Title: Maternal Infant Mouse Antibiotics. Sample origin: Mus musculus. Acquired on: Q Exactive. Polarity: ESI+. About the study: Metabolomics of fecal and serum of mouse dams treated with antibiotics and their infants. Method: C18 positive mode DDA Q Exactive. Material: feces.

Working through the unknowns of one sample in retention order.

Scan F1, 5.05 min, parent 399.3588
57.070 <0.031> | 60.081 <0.050> C3H10N+ | 64.978 <0.037> | 71.086 <0.035> | 85.029 <0.292> C4H5O2+ | 85.101 <0.042> C6H13+ | 86.032 <0.035> | 87.967 <0.034> |
95.086 <0.050> C7H11+ | 118.034 <0.037> | 128.954 <0.094> | 150.067 <0.031> | 169.874 <0.032> | 187.892 <0.032> | 251.975 <0.033> | 296.295 <1.000> C19H38NO+ |
297.299 <0.273>
Annotation: Likely pendecamaine, CCCCCCCCCCCCCCCC(=O)NCCC[N+](C)(C)CC(=O)[O-] or a close isomer (C23H46N2O3, [M+H]+). Class: Carboxylic acids and derivatives. Confidence 0.79.
Chance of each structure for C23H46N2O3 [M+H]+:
- 79% pendecamaine, CCCCCCCCCCCCCCCC(=O)NCCC[N+](C)(C)CC(=O)[O-]
- 21% other

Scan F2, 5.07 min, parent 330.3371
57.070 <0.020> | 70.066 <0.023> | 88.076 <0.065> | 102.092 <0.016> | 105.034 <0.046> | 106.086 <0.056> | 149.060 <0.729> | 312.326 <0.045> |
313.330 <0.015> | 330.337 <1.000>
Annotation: Ion C20H44NO2+, likely [M+NH4]+ of C20H40O2; structure open.

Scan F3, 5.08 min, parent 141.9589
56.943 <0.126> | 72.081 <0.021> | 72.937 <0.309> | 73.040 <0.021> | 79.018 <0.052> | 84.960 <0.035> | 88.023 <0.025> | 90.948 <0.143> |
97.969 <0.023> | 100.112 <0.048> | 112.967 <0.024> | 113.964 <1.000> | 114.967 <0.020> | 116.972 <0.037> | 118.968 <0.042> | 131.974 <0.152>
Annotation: Reads as inorganic or metal-containing ion. Confidence 0.80.

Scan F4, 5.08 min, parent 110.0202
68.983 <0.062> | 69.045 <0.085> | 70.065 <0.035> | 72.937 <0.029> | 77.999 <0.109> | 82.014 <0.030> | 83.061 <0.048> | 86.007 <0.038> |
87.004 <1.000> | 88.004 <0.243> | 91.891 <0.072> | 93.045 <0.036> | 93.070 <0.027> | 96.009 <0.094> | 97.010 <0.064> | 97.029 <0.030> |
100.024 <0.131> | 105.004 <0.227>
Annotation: Likely magnesium adduct ion: MgC2H4N3O+. Confidence 0.91.

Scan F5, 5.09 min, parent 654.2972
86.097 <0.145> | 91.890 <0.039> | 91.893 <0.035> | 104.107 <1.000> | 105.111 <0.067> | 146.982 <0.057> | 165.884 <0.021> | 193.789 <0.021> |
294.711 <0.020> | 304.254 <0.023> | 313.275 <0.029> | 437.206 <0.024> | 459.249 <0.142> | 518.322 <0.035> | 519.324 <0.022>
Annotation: By mass alone: 104.107 C5H14NO+, 86.097 C5H12N+.

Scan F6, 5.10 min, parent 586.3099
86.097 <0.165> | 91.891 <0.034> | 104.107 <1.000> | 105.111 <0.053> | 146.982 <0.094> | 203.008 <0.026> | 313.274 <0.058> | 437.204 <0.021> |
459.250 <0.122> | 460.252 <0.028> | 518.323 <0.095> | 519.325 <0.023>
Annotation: By mass alone: 104.107 C5H14NO+, 86.097 C5H12N+.

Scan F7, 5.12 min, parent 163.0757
55.055 <0.028> | 73.029 <0.051> C3H5O2+ loss of C7H6 | 83.061 <0.023> | 88.076 <0.024> | 89.060 <0.051> | 94.955 <0.020> | 100.024 <0.023> | 105.034 <1.000> C7H5O+ loss of C3H6O |
105.070 <0.020> | 106.037 <0.083> | 116.071 <0.152> | 117.074 <0.028> | 124.087 <0.023> | 127.886 <0.022> | 163.076 <0.254> precursor
Annotation: Composition C10H11O2+; not identified further. This scan alone may not settle the call. Confidence 0.95.
Chance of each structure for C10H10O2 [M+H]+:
- 35% Benzoylacetone, CC(=O)CC(=O)c1ccccc1
- 16% Allyl benzoate, C=CCOC(=O)c1ccccc1
- 49% other

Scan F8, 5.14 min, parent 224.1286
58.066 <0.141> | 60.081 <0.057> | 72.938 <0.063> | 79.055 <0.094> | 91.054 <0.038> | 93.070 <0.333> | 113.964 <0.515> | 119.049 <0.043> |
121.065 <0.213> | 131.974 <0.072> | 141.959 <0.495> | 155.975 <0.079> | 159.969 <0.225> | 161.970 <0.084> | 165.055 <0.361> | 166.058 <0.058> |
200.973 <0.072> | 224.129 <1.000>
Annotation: Composition C12H18NO3+; not identified further.

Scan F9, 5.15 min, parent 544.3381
55.055 <0.067> C4H7+ | 69.070 <0.065> C5H9+ | 81.070 <0.107> C6H9+ | 86.097 <0.385> C5H12N+ | 90.977 <0.130> | 91.891 <0.104> | 91.893 <0.070> | 95.086 <0.079> C7H11+ |
104.107 <0.153> C5H14NO+ | 113.995 <0.066> | 121.101 <0.084> C9H13+ | 146.982 <1.000> C2H5NaO4P+ | 184.074 <0.150> | 229.108 <0.065> | 307.200 <0.064> | 339.290 <0.216> C21H39O3+ |
340.294 <0.069> | 445.007 <0.079>
Annotation: Probably LPC 18:1, C26H52NO7P, as [M+Na]+. Confidence 0.85.

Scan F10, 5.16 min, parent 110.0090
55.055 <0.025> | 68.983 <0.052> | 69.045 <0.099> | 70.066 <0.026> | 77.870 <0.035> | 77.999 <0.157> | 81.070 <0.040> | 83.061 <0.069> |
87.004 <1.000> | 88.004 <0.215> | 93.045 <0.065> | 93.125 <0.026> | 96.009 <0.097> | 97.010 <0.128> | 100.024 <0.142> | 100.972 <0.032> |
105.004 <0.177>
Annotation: Likely magnesium adduct ion: MgC3H4NO2+. Confidence 0.94.

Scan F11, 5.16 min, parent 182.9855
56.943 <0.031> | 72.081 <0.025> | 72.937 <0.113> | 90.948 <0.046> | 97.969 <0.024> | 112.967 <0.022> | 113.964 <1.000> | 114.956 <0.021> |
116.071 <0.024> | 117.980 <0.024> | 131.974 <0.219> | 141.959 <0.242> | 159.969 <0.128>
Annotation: Reads as inorganic or metal-containing ion. Confidence 0.80.

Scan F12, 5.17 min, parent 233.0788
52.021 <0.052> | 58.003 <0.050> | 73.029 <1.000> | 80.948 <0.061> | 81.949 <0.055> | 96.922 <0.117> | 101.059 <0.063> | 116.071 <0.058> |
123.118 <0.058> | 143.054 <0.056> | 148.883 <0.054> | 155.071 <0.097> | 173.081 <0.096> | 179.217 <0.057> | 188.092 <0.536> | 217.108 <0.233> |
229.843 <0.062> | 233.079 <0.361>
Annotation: By mass alone: 155.071 C8H11O3+, 116.071 C5H10NO2+, 101.059 C5H9O2+, 73.029 C3H5O2+.

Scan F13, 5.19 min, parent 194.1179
58.066 <0.188> C3H8N+ | 59.050 <0.026> C3H7O+ | 60.045 <0.029> C2H6NO+ | 73.029 <0.028> C3H5O2+ | 89.060 <0.078> | 91.892 <0.018> | 93.070 <0.040> C7H9+ | 107.049 <0.019> |
107.086 <0.022> C8H11+ loss of C3H5NO2 | 113.964 <0.033> | 126.972 <0.024> | 130.017 <0.057> | 131.951 <0.032> | 133.086 <0.038> | 135.044 <0.536> C8H7O2+ loss of C3H9N | 135.117 <0.309> C10H15+ loss of CHNO2 |
136.048 <0.045> | 194.118 <1.000> precursor
Annotation: Best ion formula, uncertain: C11H16NO2+. Confidence 0.80.
Chance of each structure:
- 30% (3-carboxyphenyl)methyl-trimethylazanium, C[N+](C)(C)Cc1cccc(C(=O)O)c1 as [M]+
- 17% (4-carboxyphenyl)methyl-trimethylazanium, C[N+](C)(C)Cc1ccc(C(=O)O)cc1 as [M]+
- 7% 1,3-Benzodioxolylbutanamine, CCC(N)Cc1ccc2c(c1)OCO2 as [M+H]+
- 46% other

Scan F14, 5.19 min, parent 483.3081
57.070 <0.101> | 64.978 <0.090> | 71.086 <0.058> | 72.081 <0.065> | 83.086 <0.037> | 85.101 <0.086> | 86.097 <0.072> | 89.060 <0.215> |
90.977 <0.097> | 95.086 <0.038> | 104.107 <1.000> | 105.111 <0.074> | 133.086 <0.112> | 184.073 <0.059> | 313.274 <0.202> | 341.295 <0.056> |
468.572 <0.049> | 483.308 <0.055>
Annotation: Composition C28H44NaO5+; not identified further. This ion alone may not settle the call. Much of the strong signal is not assigned to this ion.

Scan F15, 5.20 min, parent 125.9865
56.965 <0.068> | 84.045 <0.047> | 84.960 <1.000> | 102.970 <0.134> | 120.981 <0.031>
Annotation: Likely calcium adduct ion: CaC3H4NO2+. Confidence 0.65.
